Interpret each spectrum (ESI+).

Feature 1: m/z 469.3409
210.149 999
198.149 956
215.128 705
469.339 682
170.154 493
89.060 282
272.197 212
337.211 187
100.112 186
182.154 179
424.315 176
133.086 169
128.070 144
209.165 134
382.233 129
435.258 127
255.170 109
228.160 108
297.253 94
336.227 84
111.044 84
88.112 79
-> Small ions: 170.154 C10H20NO+, 133.086 C6H13O3+, 128.070 C6H10NO2+, 111.044 C6H7O2+, 100.112 C6H14N+, 89.060 C4H9O2+, 88.112 C5H14N+. Observed at 4.2 min.

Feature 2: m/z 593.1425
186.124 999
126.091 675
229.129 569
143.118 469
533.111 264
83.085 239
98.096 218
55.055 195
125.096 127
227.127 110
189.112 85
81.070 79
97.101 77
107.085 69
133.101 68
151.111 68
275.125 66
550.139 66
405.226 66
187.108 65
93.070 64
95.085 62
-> Small ions: 151.111 C10H15O+, 143.118 C7H15N2O+, 133.101 C10H13+, 126.091 C7H12NO+, 125.096 C8H13O+, 107.085 C8H11+, 98.096 C6H12N+, 97.101 C7H13+, 95.085 C7H11+, 93.070 C7H9+, 83.085 C6H11+, 81.070 C6H9+, 55.055 C4H7+. Observed at 6.1 min.

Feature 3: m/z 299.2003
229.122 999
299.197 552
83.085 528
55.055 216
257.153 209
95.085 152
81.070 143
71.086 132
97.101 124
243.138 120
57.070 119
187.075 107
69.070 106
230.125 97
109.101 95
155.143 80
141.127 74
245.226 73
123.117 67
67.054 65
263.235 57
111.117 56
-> Candidate ion formulas, none certain: C20H27O2+, score 0.85. Assuming C20H27O2+: fragment formulas: 257.153 C17H21O2+, 243.138 C16H19O2+, 229.122 C15H17O2+, 187.075 C12H11O2+, 155.143 C10H19O+, 141.127 C9H17O+, 123.117 C9H15+, 111.117 C8H15+, 109.101 C8H13+, 97.101 C7H13+, 95.085 C7H11+, 83.085 C6H11+, 81.070 C6H9+, 71.086 C5H11+, 69.070 C5H9+, 67.054 C5H7+, 57.070 C4H9+, 55.055 C4H7+. Precursor loses C3H6 to 257.153, C4H8 to 243.138. Observed at 6.2 min.

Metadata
Source given for the study: built environment
MS platform: Q Exactive
Material: cloth surface swab
Surface location: floor_office
Setting: research building
Method: C18 positive ESI Q Exactive Plus
Extract: 50% ethanol
Dataset: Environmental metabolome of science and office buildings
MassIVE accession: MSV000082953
